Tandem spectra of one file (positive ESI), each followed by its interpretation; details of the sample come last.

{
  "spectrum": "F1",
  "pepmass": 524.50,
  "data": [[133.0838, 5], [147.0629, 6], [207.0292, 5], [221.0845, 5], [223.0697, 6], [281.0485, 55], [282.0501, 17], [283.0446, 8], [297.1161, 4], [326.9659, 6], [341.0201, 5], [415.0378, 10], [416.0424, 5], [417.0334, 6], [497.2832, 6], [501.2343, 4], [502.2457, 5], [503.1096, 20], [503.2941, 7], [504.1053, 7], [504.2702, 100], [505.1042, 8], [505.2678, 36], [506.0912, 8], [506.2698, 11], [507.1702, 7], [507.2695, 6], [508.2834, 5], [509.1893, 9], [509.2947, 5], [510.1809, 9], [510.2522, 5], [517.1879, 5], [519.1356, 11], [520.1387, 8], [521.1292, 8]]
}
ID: Reads as siloxane background ion. A better scan would help confirm this. (p = 0.93). Eluted at 670 s.

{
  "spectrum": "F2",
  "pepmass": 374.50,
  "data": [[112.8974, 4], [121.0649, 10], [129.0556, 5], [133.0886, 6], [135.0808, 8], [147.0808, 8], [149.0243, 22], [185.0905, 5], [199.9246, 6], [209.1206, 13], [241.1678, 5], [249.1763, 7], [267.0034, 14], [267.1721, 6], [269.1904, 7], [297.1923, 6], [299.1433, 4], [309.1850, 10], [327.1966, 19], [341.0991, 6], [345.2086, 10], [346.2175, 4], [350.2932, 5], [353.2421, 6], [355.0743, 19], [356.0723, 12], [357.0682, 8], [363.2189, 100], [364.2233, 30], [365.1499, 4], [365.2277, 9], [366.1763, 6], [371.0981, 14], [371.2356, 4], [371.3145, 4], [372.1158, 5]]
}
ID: Reads as siloxane background ion. A better scan would help confirm this. (p = 0.93). Eluted at 666 s.

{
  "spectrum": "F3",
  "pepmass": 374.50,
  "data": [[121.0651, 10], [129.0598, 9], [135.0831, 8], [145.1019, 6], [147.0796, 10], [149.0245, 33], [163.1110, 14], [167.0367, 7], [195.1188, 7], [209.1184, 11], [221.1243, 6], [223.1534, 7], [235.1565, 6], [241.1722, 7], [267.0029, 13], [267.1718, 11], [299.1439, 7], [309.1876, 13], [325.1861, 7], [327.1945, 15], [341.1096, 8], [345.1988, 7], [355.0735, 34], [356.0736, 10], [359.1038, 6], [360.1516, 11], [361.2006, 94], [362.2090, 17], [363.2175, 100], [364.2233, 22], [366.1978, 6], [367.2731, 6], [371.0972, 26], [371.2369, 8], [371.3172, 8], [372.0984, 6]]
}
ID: Reads as siloxane background ion. A better scan would help confirm this. (p = 0.93). Eluted at 670 s.

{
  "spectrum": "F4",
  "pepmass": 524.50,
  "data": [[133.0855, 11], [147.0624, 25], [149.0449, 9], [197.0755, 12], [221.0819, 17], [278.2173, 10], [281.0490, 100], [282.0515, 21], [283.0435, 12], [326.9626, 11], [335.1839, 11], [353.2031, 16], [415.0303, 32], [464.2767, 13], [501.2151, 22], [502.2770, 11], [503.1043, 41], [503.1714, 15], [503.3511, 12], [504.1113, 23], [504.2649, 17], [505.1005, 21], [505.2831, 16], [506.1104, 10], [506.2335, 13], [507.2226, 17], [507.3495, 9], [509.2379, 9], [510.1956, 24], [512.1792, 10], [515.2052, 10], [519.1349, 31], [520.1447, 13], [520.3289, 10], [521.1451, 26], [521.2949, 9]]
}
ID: Reads as siloxane background ion. A better scan would help confirm this. (p = 0.93). Eluted at 665 s.

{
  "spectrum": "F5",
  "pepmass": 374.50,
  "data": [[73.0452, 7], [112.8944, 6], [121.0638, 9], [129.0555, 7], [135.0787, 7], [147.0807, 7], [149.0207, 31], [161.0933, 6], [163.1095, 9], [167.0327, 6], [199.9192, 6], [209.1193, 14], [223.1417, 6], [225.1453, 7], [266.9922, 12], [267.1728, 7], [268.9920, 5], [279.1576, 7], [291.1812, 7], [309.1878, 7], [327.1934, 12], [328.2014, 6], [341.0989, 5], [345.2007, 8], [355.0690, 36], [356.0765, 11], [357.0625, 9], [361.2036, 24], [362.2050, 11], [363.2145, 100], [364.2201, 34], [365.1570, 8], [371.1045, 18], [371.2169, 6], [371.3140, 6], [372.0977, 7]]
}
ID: Reads as siloxane background ion. A better scan would help confirm this. (p = 0.93). Eluted at 668 s.

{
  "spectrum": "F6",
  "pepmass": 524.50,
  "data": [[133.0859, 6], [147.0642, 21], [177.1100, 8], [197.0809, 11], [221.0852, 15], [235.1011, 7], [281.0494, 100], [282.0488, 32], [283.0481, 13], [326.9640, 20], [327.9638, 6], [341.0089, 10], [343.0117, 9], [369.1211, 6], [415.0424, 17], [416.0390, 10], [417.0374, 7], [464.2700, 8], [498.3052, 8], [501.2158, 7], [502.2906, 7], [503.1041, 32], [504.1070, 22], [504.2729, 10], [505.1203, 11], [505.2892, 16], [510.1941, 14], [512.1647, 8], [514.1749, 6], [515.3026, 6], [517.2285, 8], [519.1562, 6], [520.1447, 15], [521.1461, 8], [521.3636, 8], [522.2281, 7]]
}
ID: Reads as siloxane background ion. A better scan would help confirm this. (p = 0.93). Eluted at 667 s.

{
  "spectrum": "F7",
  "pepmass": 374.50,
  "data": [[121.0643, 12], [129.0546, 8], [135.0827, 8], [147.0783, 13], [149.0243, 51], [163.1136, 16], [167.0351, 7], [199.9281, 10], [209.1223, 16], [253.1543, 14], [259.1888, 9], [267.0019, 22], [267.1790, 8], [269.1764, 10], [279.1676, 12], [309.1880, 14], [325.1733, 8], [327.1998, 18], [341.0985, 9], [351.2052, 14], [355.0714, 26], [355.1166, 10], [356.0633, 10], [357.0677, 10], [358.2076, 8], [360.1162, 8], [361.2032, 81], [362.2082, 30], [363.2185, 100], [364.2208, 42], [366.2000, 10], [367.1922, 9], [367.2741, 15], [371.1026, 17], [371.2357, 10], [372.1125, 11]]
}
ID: Reads as siloxane background ion. A better scan would help confirm this. (p = 0.93). Eluted at 671 s.

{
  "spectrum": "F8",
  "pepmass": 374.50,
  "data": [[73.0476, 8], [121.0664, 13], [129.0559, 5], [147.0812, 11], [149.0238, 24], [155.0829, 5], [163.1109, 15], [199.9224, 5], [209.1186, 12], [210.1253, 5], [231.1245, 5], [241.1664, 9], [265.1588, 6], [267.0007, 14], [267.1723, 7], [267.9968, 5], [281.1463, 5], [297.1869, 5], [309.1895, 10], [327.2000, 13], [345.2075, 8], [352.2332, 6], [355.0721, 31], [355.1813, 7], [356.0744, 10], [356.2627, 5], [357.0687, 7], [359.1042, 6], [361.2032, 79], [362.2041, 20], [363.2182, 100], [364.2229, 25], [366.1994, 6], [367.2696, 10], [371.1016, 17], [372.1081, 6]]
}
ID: Reads as siloxane background ion. A better scan would help confirm this. (p = 0.93). Eluted at 670 s.

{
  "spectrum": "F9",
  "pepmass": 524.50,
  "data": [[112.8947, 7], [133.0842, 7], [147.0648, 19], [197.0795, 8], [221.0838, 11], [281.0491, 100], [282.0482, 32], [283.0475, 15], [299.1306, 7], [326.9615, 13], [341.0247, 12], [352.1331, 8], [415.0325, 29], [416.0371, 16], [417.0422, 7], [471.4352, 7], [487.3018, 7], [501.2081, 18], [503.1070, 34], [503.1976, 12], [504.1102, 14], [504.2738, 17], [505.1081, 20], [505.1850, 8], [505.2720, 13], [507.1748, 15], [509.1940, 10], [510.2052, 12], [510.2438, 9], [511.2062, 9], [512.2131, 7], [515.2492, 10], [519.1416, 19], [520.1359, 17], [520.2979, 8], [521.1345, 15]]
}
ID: Reads as siloxane background ion. (p = 0.95). Eluted at 666 s.

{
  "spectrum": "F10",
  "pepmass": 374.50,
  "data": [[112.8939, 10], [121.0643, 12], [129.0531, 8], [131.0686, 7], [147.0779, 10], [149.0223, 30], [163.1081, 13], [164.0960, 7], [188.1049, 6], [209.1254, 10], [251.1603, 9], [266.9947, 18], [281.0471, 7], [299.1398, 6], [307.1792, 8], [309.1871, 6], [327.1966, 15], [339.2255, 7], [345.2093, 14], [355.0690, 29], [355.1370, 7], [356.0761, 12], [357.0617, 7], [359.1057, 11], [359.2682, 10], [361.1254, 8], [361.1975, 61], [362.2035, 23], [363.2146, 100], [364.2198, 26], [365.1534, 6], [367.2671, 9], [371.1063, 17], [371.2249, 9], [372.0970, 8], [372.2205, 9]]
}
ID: Reads as siloxane background ion. A better scan would help confirm this. (p = 0.93). Eluted at 672 s.

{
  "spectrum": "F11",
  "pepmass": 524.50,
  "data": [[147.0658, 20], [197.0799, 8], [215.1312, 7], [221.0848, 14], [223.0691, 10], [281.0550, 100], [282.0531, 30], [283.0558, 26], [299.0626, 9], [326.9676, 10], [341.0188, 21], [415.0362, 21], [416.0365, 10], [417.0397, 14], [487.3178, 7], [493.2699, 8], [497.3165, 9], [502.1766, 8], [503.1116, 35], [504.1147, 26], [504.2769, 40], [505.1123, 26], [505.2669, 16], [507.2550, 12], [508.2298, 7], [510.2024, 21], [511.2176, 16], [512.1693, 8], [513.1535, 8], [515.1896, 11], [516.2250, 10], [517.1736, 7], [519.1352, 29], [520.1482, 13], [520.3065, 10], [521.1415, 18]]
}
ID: Reads as siloxane background ion. A better scan would help confirm this. (p = 0.93). Eluted at 668 s.

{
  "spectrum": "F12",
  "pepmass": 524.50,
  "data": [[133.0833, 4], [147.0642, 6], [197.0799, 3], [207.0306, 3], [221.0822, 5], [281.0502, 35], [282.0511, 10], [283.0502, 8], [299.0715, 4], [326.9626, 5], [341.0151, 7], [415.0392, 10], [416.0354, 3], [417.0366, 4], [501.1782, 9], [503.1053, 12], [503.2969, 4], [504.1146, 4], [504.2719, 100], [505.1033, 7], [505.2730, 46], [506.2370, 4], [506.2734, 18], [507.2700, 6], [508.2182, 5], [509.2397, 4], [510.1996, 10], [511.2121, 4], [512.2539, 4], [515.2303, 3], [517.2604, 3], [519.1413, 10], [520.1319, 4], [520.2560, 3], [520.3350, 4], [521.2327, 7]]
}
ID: Reads as siloxane background ion. A better scan would help confirm this. (p = 0.93). Eluted at 670 s.

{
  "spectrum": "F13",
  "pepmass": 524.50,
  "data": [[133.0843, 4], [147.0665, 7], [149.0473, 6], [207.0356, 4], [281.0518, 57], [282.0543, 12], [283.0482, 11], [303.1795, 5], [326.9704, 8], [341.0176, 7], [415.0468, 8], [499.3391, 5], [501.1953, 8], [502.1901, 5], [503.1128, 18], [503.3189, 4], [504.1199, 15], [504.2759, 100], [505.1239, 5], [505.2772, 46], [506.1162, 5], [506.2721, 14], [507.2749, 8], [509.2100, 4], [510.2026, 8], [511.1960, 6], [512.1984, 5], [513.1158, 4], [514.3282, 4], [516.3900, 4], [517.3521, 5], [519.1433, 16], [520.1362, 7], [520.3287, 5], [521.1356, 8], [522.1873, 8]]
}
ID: Reads as siloxane background ion. A better scan would help confirm this. (p = 0.93). Eluted at 672 s.

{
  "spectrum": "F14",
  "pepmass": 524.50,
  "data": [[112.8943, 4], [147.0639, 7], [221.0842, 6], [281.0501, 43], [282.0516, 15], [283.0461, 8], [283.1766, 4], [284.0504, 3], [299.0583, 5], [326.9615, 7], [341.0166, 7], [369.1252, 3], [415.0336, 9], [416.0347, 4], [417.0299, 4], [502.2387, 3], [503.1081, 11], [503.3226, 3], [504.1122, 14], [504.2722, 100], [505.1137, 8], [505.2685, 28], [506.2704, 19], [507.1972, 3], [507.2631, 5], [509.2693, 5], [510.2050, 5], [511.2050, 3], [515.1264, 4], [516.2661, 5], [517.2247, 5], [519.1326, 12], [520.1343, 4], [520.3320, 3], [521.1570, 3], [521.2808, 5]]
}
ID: Reads as siloxane background ion. A better scan would help confirm this. (p = 0.93). Eluted at 671 s.

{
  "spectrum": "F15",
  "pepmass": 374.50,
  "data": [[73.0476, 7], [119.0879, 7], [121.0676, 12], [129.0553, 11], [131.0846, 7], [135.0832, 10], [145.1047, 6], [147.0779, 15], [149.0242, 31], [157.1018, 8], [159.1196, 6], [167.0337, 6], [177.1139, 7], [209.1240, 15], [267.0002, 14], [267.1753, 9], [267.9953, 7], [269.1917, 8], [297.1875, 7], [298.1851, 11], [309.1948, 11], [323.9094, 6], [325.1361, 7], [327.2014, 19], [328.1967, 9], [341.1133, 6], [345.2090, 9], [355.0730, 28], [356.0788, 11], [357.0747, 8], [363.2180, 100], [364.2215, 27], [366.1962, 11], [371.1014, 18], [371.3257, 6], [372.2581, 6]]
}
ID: Reads as siloxane background ion. A better scan would help confirm this. (p = 0.93). Eluted at 667 s.

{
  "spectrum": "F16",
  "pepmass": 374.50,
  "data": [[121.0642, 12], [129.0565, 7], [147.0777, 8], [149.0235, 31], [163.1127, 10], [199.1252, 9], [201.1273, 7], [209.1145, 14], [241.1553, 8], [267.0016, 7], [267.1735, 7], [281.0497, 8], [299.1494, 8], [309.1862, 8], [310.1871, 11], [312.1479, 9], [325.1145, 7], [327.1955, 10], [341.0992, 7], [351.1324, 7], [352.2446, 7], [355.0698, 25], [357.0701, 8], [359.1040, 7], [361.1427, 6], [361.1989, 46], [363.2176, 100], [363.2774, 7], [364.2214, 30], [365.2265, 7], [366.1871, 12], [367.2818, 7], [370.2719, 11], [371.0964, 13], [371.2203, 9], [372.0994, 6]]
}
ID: Reads as siloxane background ion. A better scan would help confirm this. (p = 0.93). Eluted at 669 s.

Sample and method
Organism or sample type: Homo sapiens
Mass spectrometer: TripleTOF 5600+
Clinical group: NASH with hepatocellular carcinoma
Material: serum
Method: SWATH positive mode
Project: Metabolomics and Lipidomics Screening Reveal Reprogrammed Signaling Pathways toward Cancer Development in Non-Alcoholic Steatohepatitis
Tags: NASH, HCC, Cancer, Metabolomics
MassIVE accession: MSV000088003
